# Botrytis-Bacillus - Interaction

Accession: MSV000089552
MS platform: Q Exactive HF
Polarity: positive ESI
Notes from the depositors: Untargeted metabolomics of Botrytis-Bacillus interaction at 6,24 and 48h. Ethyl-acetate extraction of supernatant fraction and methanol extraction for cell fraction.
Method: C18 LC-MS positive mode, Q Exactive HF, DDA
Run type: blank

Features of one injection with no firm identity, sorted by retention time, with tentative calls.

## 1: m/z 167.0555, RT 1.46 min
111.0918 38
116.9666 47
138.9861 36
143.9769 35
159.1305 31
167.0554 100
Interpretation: Likely inorganic or metal-containing ion. This scan alone may not settle the call. (p = 0.78)

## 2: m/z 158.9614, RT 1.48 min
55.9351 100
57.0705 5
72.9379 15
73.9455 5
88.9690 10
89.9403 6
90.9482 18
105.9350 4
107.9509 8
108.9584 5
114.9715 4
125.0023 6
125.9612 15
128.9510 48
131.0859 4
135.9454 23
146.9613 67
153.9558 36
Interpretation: Likely inorganic or metal-containing ion. (p = 0.80)

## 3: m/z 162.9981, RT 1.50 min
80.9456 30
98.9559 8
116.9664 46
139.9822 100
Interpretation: Likely inorganic or metal-containing ion. (p = 0.80)

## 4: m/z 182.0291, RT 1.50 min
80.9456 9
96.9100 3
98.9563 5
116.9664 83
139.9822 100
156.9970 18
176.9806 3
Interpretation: Likely inorganic or metal-containing ion. (p = 0.80)

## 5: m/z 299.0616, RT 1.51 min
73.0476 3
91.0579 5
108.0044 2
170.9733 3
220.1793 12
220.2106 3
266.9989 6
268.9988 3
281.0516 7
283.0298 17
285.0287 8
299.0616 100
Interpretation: Likely metal adduct ion. (p = 0.52)

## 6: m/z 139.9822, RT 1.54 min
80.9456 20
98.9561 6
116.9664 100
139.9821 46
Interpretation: Likely inorganic or metal-containing ion. (p = 0.80)

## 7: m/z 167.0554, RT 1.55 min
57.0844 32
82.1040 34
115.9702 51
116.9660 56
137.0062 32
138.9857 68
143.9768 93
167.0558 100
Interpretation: Likely inorganic or metal-containing ion. (p = 0.80)

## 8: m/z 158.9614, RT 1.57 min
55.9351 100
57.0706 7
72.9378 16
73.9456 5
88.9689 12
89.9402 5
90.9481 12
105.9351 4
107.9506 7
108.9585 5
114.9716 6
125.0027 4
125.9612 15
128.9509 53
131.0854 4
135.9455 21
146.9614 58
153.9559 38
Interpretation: Likely inorganic or metal-containing ion. (p = 0.80)

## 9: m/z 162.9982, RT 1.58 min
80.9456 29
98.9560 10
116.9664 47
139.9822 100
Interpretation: Likely inorganic or metal-containing ion. (p = 0.80)

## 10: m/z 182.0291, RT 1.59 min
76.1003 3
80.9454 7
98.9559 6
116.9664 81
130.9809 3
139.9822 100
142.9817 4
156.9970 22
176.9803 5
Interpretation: Likely inorganic or metal-containing ion. (p = 0.80)

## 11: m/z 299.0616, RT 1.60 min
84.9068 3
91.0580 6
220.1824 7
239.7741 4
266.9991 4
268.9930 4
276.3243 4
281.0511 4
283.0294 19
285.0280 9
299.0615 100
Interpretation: Likely metal adduct ion. (p = 0.52)

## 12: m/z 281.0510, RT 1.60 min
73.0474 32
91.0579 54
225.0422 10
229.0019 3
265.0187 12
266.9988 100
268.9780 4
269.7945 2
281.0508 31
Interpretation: Likely siloxane background ion. (p = 0.95)

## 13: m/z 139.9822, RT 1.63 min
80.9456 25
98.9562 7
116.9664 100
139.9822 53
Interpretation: Likely inorganic or metal-containing ion. This scan alone may not settle the call. (p = 0.78)

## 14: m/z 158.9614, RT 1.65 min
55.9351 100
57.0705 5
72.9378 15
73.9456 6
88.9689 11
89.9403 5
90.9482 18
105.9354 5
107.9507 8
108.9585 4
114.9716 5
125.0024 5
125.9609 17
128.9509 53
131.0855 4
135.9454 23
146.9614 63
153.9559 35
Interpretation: Likely inorganic or metal-containing ion. (p = 0.80)

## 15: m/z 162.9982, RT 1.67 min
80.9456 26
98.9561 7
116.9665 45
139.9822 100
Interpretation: Likely inorganic or metal-containing ion. (p = 0.80)

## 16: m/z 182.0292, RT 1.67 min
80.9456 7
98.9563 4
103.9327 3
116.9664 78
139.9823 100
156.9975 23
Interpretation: Likely inorganic or metal-containing ion. (p = 0.80)

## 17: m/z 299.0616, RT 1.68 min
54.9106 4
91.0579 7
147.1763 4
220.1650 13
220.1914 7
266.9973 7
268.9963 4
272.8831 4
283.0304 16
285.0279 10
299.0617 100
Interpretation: Likely metal adduct ion. (p = 0.52)

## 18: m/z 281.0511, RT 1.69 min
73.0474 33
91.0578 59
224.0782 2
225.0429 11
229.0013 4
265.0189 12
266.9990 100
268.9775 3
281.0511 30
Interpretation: Likely siloxane background ion. (p = 0.95)

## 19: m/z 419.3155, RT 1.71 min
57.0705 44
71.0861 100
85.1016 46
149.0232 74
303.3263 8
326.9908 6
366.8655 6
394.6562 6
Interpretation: Ion C26H43O4+, likely [M+H]+ of C26H42O4; structure open. Likely class: Benzene and substituted derivatives. (p = 0.97).
Assigned peaks: 149.0232 C8H5O3+ | 85.1016 C6H13+ | 71.0861 C5H11+ | 57.0705 C4H9+
Structure candidates for C26H42O4 [M+H]+, most likely first: Diisononyl phthalate, CC(C)CCCCCCOC(=O)c1ccccc1C(=O)OCCCCCCC(C)C (0.30) | Bis(3,5,5-trimethylhexyl) phthalate, CC(CCOC(=O)c1ccccc1C(=O)OCCC(C)CC(C)(C)C)CC(C)(C)C (0.05) | bis(2,4-dimethylheptyl) benzene-1,2-dicarboxylate, CCCC(C)CC(C)COC(=O)c1ccccc1C(=O)OCC(C)CC(C)CCC (0.03) | other (0.62)

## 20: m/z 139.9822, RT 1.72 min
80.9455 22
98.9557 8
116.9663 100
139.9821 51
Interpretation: Likely inorganic or metal-containing ion. (p = 0.65)

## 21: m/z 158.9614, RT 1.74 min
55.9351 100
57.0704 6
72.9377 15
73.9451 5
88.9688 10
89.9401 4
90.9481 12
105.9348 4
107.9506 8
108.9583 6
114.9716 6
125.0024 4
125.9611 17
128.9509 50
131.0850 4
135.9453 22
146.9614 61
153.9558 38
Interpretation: Likely inorganic or metal-containing ion. (p = 0.80)

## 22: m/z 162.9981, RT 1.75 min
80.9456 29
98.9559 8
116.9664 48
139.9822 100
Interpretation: Likely inorganic or metal-containing ion. (p = 0.80)

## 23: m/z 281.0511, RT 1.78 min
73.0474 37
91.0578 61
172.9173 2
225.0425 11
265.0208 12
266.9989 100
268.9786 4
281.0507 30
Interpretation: Likely siloxane background ion. (p = 0.95)

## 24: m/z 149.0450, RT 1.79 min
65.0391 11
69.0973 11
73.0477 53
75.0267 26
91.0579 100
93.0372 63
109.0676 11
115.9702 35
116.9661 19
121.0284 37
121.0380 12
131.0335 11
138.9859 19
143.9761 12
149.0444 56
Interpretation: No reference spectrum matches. No confident formula. Precursor loses H2O to 131.0335.

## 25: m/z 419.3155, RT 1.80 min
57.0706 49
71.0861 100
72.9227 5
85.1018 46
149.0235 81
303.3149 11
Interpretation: Ion C26H43O4+, likely [M+H]+ of C26H42O4; structure open. Likely class: Benzene and substituted derivatives. (p = 0.98).
Assigned peaks: 149.0235 C8H5O3+ | 85.1018 C6H13+ | 71.0861 C5H11+ | 57.0706 C4H9+
Structure candidates for C26H42O4 [M+H]+, most likely first: Diisononyl phthalate, CC(C)CCCCCCOC(=O)c1ccccc1C(=O)OCCCCCCC(C)C (0.30) | Bis(3,5,5-trimethylhexyl) phthalate, CC(CCOC(=O)c1ccccc1C(=O)OCCC(C)CC(C)(C)C)CC(C)(C)C (0.05) | bis(2,4-dimethylheptyl) benzene-1,2-dicarboxylate, CCCC(C)CC(C)COC(=O)c1ccccc1C(=O)OCC(C)CC(C)CCC (0.03) | other (0.62)
